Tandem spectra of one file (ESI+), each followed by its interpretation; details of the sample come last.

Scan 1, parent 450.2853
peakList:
  57.0706: 11  # C4H9+
  74.0970: 100
  303.3227: 5
Best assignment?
Ion formula probably C25H40NO6+. This scan alone may not settle the call. (p = 0.74). tR 8.4 min.

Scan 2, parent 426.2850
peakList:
  57.0706: 11  # C4H9+
  74.0970: 100  # C4H12N+
  202.0367: 4
  202.0985: 4
  218.7766: 17
Best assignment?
Composition C23H40NO6+; not identified further. This scan alone may not settle the call. (p = 0.92). tR 8.4 min.

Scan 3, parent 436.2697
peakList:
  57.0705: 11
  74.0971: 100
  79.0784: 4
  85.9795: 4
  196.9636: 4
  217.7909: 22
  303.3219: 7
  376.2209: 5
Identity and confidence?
Fragments with one fitting formula: 74.0971 C4H12N+, 57.0705 C4H9+. Candidate ion formulas, none certain: C24H38NO6+ (score 0.50, explains 43%). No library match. tR 8.4 min.

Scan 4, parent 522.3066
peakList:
  57.0707: 10  # C4H9+
  74.0970: 100  # C4H12N+
  219.0688: 12  # C15H9NO+•
  303.3348: 4
What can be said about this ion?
[M+H]+ of C28H43NO8; a weak lead is CCC(C)NC(Cc1ccc(OC(=O)C(C)(C)C)c(OC(=O)C(C)(C)C)c1)(OC(=O)C(C)(C)C)C(=O)O or something close to it. This scan alone may not settle the call. (p = 0.50). tR 8.5 min.
Possible structures for C28H43NO8 [M+H]+ (probability): CCC(C)NC(Cc1ccc(OC(=O)C(C)(C)C)c(OC(=O)C(C)(C)C)c1)(OC(=O)C(C)(C)C)C(=O)O (0.12); not listed (0.88)

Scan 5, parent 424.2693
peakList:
  57.0705: 11  # C4H9+
  61.8952: 4
  74.0970: 100  # C4H12N+
  216.9716: 5
  217.1953: 8  # C16H25+
  217.2211: 22
  303.3203: 7
  322.3307: 4
What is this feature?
Ion formula probably C23H38NO6+. This ion alone may not settle the call. (p = 0.79). tR 8.5 min.

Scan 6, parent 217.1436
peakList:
  55.0550: 30  # C4H7+
  67.0548: 12  # C5H7+
  69.0344: 6  # C4H5O+
  69.0704: 9  # C5H9+
  79.0547: 8  # C6H7+
  81.0704: 10  # C6H9+
  83.0496: 4  # C5H7O+
  83.0862: 29  # C6H11+
  93.0702: 9  # C7H9+
  97.1016: 97  # C7H13+
  98.0606: 6
  105.0698: 6  # C8H9+
  107.0858: 30  # C8H11+
  119.0861: 4  # C9H11+ (loss of C2H10O4)
  125.0962: 100  # C8H13O+ (loss of C3H8O3)
  128.9507: 7
  133.1011: 4  # C10H13+ (loss of CH8O4)
  135.0804: 24  # C9H11O+ (loss of C2H10O3)
  143.0863: 4
  153.0909: 9  # C9H13O2+ (loss of C2H8O2)
  157.1015: 12
  157.1230: 5  # C9H17O2+ (loss of C2H4O2)
  161.0970: 8
  171.0817: 5
  171.1168: 11
  175.1122: 9
  189.1275: 9
  203.1278: 30  # C10H19O4+ (loss of CH2)
Which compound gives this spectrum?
[M+H]+ of C11H20O4; a weak lead is 10-Methoxy-10-oxodecanoic acid, COC(=O)CCCCCCCCC(=O)O or something close to it. (p = 0.55). tR 8.5 min.
Possible structures for C11H20O4 [M+H]+ (probability): Dimethyl azelate, COC(=O)CCCCCCCC(=O)OC (0.16); azelaic acid monoethyl ester, CCOC(=O)CCCCCCCC(=O)O (0.07); 10-Methoxy-10-oxodecanoic acid, COC(=O)CCCCCCCCC(=O)O (0.06); not listed (0.71)

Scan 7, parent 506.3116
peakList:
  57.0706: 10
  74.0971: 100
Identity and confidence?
Fragments with one fitting formula: 74.0971 C4H12N+. Candidate ion formulas, none certain: C28H44NO7+ (score 0.35, explains 53%). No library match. tR 8.6 min.

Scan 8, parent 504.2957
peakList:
  57.0706: 11  # C4H9+
  74.0970: 100  # C4H12N+
  217.5296: 7
  217.5548: 16
  303.3401: 4
Identity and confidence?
Ion formula probably C28H42NO7+. This ion alone may not settle the call. (p = 0.85). tR 8.7 min.

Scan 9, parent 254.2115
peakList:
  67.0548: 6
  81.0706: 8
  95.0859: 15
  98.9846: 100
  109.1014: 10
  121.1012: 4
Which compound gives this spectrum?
Composition C15H28NO2+; not identified further. Much of the strong signal is not assigned to this ion. tR 8.7 min.

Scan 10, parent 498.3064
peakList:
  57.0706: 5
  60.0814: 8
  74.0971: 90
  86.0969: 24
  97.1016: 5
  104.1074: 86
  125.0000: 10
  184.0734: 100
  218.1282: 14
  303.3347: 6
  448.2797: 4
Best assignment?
Fragments with one fitting formula: 104.1074 C5H14NO+, 86.0969 C5H12N+, 74.0971 C4H12N+, 60.0814 C3H10N+. Possible markers: 104.1074 (choline). No formula scored well. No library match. tR 8.8 min.

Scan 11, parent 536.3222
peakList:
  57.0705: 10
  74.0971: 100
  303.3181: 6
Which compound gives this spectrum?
Fragments with one fitting formula: 74.0971 C4H12N+, 57.0705 C4H9+. No formula scored well. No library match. tR 8.8 min.

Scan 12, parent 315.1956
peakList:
  93.0705: 5  # C7H9+
  95.0860: 7  # C7H11+
  119.0855: 10  # C9H11+
  121.0645: 6  # C8H9O+
  121.1014: 10  # C9H13+
  133.1012: 8  # C10H13+
  139.0752: 8  # C8H11O2+
  157.1006: 10
  159.1161: 7
  182.1086: 6
  187.1121: 8  # C13H15O+
  189.0914: 9  # C12H13O2+
  195.1166: 9  # C15H15+
  209.1325: 8  # C16H17+
  213.1273: 10  # C15H17O+
  223.1108: 6
  227.1065: 7
  227.1434: 10  # C16H19O+ (loss of C4H8O2)
  237.1287: 6  # C17H17O+ (loss of C3H10O2)
  241.1212: 13
  251.1783: 7
  255.1385: 13  # C17H19O2+ (loss of C3H8O)
  255.1701: 7
  269.1548: 7  # C18H21O2+ (loss of C2H6O)
  269.1887: 9
  297.1494: 10
  297.1843: 31
  315.1960: 100  # precursor
Best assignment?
Composition C20H27O3+; not identified further. (p = 0.97). tR 8.9 min.

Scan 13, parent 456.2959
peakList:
  57.0705: 11  # C4H9+
  74.0971: 100  # C4H12N+
  217.9182: 20
  303.3320: 5
Which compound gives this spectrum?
Ion formula probably C24H42NO7+. (p = 0.50). tR 8.9 min.

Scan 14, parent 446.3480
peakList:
  57.0706: 12  # C4H9+
  74.0971: 100  # C4H12N+
  95.0863: 6  # C7H11+
  100.1129: 7  # C6H14N+
  144.1028: 5  # C7H14NO2+
  172.9878: 5
  446.3479: 82  # precursor
What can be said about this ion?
Ion formula probably C24H48NO6+. (p = 0.85). tR 8.9 min.

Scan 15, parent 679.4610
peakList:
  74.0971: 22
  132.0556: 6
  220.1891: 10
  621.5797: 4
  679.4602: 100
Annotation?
Composition C33H68NaO12+; not identified further. This ion alone may not settle the call. tR 9.0 min.

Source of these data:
Source given for the study: environmental samples
MS platform: Q Exactive HF
Preparation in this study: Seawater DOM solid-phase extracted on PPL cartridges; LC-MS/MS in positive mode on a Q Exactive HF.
This injection: setting: ocean cast 43; material: seawater dissolved organic matter; extract: PPL solid-phase extraction; method: LC-MS/MS positive mode, Q Exactive HF
Dataset: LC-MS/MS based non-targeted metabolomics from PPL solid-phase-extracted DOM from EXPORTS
